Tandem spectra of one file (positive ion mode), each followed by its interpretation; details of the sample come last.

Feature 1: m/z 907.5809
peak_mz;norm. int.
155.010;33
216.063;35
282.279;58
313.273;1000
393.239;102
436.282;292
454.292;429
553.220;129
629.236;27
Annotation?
The ion is C42H89N2O14P2+. It comes off at 8.1 min.

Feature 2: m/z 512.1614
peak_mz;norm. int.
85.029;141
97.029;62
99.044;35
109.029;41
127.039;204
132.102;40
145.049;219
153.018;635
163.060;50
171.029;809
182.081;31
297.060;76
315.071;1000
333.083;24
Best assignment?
Tentatively 6-O-Galloylsucrose, O=C(OCC1OC(OC2(CO)OC(CO)C(O)C2O)C(O)C(O)C1O)c1cc(O)c(O)c(O)c1 or a related isomer (C19H26O15, [M+NH4]+). Estimated probability 0.53. It comes off at 2.3 min.
Peaks:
- 85.029 = C4H5O2+
- 97.029 = C5H5O2+
- 109.029 = C6H5O2+
- 127.039 = C6H7O3+
- 145.049 = C6H9O4+
- 153.018 = C7H5O4+
- 163.060 = C6H11O5+
- 171.029 = C7H7O5+
- 315.071 = C13H15O9+
Structure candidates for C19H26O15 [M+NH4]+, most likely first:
- 16% 6-O-Galloylsucrose, O=C(OCC1OC(OC2(CO)OC(CO)C(O)C2O)C(O)C(O)C1O)c1cc(O)c(O)c(O)c1
- 4% 6a(2)-O-Galloylsucrose, O=C(OCC1OC(CO)(OC2OC(CO)C(O)C(O)C2O)C(O)C1O)c1cc(O)c(O)c(O)c1
- 80% other

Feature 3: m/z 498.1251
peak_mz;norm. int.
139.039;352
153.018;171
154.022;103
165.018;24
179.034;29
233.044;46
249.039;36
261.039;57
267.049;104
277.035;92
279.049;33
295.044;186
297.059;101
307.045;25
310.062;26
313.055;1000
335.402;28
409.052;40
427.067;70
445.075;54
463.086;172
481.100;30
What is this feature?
Likely formula C21H20O13 ([M+NH4]+, ion C21H24NO13+). It comes off at 2.4 min.

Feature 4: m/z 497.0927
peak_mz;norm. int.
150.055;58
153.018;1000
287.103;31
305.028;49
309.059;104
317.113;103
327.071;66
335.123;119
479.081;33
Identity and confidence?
Likely formula C21H20O14 ([M+H]+, ion C21H21O14+). Another ion of the same compound would help confirm this. Estimated probability 0.83. It comes off at 3.6 min.
Peaks:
- 153.018 = C7H5O4+
- 327.071 = C14H15O9+

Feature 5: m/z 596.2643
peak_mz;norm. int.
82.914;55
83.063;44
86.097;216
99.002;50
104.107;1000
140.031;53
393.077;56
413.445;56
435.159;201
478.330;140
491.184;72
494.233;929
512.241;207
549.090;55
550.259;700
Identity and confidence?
Losses from the precursor: CH2O2 to 550.259. Small ions: 104.107 C5H14NO+, 86.097 C5H12N+. Formula candidates: C28H42N3O9S+ (76% of fragment height). It comes off at 8.5 min.

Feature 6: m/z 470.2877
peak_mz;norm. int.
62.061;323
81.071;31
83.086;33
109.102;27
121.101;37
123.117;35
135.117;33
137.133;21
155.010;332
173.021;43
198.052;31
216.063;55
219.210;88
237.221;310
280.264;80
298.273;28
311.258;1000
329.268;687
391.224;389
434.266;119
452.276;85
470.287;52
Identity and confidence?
Losses from the precursor: C2H8NO4P to 329.268. Small ions: 62.061 C2H8NO+. Formula candidates: C26H41NNaO5+ (90% of fragment height). It comes off at 6.7 min.

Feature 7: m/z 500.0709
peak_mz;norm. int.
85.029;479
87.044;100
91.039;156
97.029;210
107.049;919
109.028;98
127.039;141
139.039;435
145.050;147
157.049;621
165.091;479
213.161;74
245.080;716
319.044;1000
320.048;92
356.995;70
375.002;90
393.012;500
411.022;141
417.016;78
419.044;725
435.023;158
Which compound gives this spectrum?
Small ions: 145.050 C6H9O4+, 127.039 C6H7O3+, 109.028 C6H5O2+, 107.049 C7H7O+, 97.029 C5H5O2+, 91.039 C3H7O3+, 87.044 C4H7O2+, 85.029 C4H5O2+. It comes off at 4.2 min.

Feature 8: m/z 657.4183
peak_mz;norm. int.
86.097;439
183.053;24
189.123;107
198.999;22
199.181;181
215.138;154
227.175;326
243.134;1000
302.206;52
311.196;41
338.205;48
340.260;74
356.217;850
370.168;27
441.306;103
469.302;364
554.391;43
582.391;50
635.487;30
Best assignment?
Likely formula C31H56N6O9 ([M+H]+, ion C31H57N6O9+). Estimated probability 0.82. It comes off at 4.8 min.
Peaks:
- 86.097 = C5H12N+
- 189.123 = C8H17N2O3+
- 199.181 = C11H23N2O+
- 227.175 = C12H23N2O2+
- 243.134 = C11H19N2O4+
- 311.196 = C16H27N2O4+
- 338.205 = C12H28N5O6+
- 340.260 = C18H34N3O3+
- 441.306 = C21H45O9+
- 469.302 = C23H41N4O6+
- 554.391 = C28H52N5O6+
Structure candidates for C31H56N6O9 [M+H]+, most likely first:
- 8% CCC(C)C(NC(=O)C(CC(C)C)NC(=O)C(NC(=O)C(CC(C)C)NC(=O)C(N)CCC(=O)O)C(C)CC)C(=O)NCC(=O)O (in silico)
- 5% CCC(C)C(NC(=O)CCC(N)C(=O)O)C(=O)NC(C(=O)NC(C(=O)NCC(=O)NC(CC(C)C)C(=O)O)C(C)CC)C(C)CC (in silico)
- 87% other

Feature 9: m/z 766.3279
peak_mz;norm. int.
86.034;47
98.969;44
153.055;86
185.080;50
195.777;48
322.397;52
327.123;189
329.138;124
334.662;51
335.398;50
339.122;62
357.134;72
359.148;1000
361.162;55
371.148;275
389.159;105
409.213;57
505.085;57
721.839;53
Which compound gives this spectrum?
Likely formula C37H48O16 ([M+NH4]+, ion C37H52NO16+). It comes off at 4.7 min.

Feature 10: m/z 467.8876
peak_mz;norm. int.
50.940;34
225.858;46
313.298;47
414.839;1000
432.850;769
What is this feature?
Likely inorganic or metal-containing ion. Estimated probability 0.65. It comes off at 1.9 min.

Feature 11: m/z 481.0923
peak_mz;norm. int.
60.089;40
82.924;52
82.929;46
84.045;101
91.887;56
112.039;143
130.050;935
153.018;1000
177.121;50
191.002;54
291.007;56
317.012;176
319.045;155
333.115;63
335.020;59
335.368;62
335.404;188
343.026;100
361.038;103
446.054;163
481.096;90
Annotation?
Small ions: 130.050 C5H8NO3+, 112.039 C5H6NO2+, 84.045 C4H6NO+. It comes off at 3.8 min.

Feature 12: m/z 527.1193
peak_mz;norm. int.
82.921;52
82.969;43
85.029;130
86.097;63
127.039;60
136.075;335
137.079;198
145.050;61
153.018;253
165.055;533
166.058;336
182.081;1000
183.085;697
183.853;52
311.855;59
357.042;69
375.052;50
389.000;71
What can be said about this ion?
Small ions: 127.039 C6H7O3+, 86.097 C5H12N+, 85.029 C4H5O2+. It comes off at 1.9 min.

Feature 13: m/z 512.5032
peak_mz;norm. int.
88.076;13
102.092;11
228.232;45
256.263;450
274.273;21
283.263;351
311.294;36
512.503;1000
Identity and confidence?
The ion is C32H66NO3+. It comes off at 8.2 min.

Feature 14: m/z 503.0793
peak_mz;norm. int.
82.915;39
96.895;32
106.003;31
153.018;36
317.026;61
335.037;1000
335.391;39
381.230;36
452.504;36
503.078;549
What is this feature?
Tentative composition C21H20NaO13+. It comes off at 2.4 min.

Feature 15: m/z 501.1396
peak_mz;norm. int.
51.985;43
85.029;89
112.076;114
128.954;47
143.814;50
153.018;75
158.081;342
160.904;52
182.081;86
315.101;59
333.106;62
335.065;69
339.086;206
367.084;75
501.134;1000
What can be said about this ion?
Small ions: 158.081 C7H12NO3+, 112.076 C6H10NO+, 85.029 C4H5O2+. It comes off at 1.9 min.

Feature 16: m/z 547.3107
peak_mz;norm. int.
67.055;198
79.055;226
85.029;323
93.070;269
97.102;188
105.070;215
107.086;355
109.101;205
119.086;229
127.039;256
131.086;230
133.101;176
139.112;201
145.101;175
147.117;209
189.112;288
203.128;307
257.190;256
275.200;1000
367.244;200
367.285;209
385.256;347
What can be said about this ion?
Tentative composition C27H47O11+. Estimated probability 0.76. It comes off at 4.8 min.
Peaks:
- 67.055 = C5H7+
- 79.055 = C6H7+
- 85.029 = C4H5O2+
- 93.070 = C7H9+
- 97.102 = C7H13+
- 105.070 = C8H9+
- 107.086 = C8H11+
- 109.101 = C8H13+
- 119.086 = C9H11+
- 127.039 = C6H7O3+
- 131.086 = C10H11+
- 133.101 = C10H13+
- 139.112 = C9H15O+
- 145.101 = C11H13+
- 147.117 = C11H15+
- 189.112 = C9H17O4+
- 203.128 = C10H19O4+
- 275.200 = C18H27O2+
- 367.285 = C22H39O4+

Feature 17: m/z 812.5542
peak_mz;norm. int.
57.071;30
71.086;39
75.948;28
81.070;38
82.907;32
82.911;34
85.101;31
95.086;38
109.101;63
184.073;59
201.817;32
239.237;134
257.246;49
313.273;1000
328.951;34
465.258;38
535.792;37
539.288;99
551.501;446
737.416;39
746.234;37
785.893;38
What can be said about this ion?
Likely the lipid SQDG 32:0 (C41H78O12S, [M+NH4]+). Estimated probability 0.83. It comes off at 6.8 min.
Peaks:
- 109.101 = C8H13+
- 313.273 = C19H37O3+
- 539.288 = C25H47O10S+

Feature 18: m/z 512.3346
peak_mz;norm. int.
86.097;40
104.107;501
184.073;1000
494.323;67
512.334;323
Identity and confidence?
A weak lead: LPC 16:0;O, C24H50NO8P, [M+H]+. Estimated probability 0.98. It comes off at 6.8 min.
Peaks:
- 86.097 = C5H12N+
- 104.107 = C5H14NO+
- 184.073 = C5H15NO4P+
- 512.334 = C24H51NO8P+ precursor

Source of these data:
Species: Rhus aromatica
Mass spectrometer: Orbitrap Fusion
Material: leaf
Setting: botanical garden, adult live plants
Dataset: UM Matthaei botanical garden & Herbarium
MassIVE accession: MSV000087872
